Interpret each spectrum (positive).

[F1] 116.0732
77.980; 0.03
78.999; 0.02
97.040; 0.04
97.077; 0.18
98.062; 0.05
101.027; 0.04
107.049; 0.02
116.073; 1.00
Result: Precursor loses H2O to 98.062. By mass alone: 98.062 C5H8NO+. Elutes at 0.3 min.

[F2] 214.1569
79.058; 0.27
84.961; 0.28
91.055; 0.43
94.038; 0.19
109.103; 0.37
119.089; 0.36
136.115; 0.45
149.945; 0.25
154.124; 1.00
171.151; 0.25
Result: Precursor loses HNCO to 171.151. By mass alone: 171.151 C9H19N2O+, 109.103 C8H13+. Elutes at 2.2 min.

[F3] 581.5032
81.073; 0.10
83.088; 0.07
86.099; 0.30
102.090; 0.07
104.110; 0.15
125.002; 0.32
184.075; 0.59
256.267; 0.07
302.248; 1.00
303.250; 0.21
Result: Not annotated. Elutes at 3.3 min.

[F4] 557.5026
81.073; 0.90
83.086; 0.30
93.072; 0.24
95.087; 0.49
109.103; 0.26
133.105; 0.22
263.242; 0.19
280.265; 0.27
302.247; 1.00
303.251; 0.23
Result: By mass alone: 95.087 C7H11+, 83.086 C6H11+. Elutes at 3.3 min.

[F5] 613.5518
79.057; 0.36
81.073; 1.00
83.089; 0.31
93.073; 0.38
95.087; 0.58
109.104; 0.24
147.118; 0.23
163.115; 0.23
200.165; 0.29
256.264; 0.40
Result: By mass alone: 147.118 C11H15+. Elutes at 3.4 min.

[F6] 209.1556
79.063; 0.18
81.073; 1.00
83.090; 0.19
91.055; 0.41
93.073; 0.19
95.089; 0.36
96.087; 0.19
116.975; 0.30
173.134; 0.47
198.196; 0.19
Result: Precursor loses 2 H2O to 173.134. By mass alone: 91.055 C7H7+. Commonly read as 91.055 (benzyl or tropylium), though other structures fit. Elutes at 3.7 min.

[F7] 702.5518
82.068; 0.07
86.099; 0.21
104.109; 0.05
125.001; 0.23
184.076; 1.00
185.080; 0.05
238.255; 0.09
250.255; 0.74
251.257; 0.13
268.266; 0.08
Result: Candidate ion formulas, none certain: C39H76NO9+ (59% of fragment height). If right, neutral C39H75NO9, [M+H]+. Assuming C39H76NO9+: fragment formulas: 268.266 C17H34NO+, 250.255 C17H32N+, 238.255 C16H32N+, 184.076 C12H10NO+. Elutes at 4.5 min.

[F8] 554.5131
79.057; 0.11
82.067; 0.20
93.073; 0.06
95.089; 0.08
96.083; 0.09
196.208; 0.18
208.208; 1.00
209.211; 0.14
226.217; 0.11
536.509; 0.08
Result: C34H68NO4+; most likely C34H67NO4 as [M+H]+. No structure assigned. Elutes at 5.1 min.
Assigned peaks: 196.208 = C13H26N+ | 208.208 = C14H26N+ | 226.217 = C14H28NO+ | 536.509 = C34H66NO3+ (H2O lost)

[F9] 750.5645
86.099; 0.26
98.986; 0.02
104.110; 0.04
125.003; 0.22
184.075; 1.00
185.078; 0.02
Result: Composition C40H81NO9P+; not identified further. Elutes at 5.2 min.

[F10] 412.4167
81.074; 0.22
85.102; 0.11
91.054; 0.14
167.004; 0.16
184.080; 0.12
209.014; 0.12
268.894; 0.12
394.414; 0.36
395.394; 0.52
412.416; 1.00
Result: By mass alone: 85.102 C6H13+. Elutes at 5.2 min.

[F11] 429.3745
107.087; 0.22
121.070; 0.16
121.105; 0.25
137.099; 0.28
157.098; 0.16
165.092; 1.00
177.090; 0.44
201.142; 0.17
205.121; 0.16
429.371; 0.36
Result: Best ion formula, uncertain: C29H49O2+. Elutes at 5.5 min.

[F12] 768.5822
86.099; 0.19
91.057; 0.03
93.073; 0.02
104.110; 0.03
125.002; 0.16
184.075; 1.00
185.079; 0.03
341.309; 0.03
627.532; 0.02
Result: Composition C44H83NO7P+; not identified further. This scan alone may not settle the call. Elutes at 6.6 min.

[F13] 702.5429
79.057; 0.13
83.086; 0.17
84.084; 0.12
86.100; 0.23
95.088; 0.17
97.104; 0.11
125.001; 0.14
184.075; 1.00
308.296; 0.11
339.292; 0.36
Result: Best ion formula, uncertain: C39H77NO7P+. Elutes at 6.8 min.
Assigned peaks: 83.086 = C6H11+ | 125.001 = C2H6O4P+ | 308.296 = C20H38NO+

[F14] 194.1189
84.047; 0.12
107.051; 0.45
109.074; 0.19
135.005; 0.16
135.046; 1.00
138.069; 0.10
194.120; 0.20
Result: Best ion formula, uncertain: C11H16NO2+. Elutes at 7.7 min.
Assigned peaks: 107.051 = C7H7O+ (C4H9NO lost) | 135.046 = C8H7O2+ (C3H9N lost) | 194.120 = C11H16NO2+ (precursor)

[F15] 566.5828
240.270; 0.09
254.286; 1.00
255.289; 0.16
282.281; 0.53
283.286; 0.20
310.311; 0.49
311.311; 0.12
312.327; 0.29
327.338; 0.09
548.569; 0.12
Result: Precursor loses H2O to 548.569. Candidate ion formulas, none certain: C37H76NO2+ (65% of fragment height). If right, neutral C37H75NO2, [M+H]+. Assuming C37H76NO2+: fragment formulas: 312.327 C20H42NO+, 310.311 C20H40NO+, 282.281 C18H36NO+, 254.286 C17H36N+, 240.270 C16H34N+. Elutes at 8.1 min.

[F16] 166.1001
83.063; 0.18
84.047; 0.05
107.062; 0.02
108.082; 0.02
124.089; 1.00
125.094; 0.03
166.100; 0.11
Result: C8H12N3O+; most likely C8H11N3O as [M+H]+. No structure assigned. Elutes at 8.5 min.

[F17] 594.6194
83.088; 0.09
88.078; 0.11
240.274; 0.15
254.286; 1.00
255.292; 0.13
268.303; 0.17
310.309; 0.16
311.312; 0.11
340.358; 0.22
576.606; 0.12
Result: Precursor loses H2O to 576.606. Candidate ion formulas, none certain: C39H80NO2+ (52% of fragment height). If right, neutral C39H79NO2, [M+H]+. Assuming C39H80NO2+: fragment formulas: 576.606 C39H78NO+, 340.358 C22H46NO+, 310.309 C20H40NO+, 268.303 C18H38N+, 254.286 C17H36N+. Elutes at 8.7 min.

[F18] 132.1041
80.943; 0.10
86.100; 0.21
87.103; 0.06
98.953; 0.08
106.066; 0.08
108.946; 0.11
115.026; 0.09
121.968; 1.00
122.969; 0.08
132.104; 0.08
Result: Precursor loses CH2O2 to 86.100. Elutes at 9.0 min.

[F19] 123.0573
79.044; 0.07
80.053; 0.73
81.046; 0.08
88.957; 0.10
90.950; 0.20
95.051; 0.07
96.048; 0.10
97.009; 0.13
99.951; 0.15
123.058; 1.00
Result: Precursor loses C2H2O to 81.046, HNCO to 80.053. By mass alone: 95.051 C6H7O+, 81.046 C4H5N2+. Elutes at 10.4 min.

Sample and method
Source: Mus musculus
Instrument: maXis
Material: ear tissue
Study: Molecular changes associated with cutaneous leishmaniasis
Keywords: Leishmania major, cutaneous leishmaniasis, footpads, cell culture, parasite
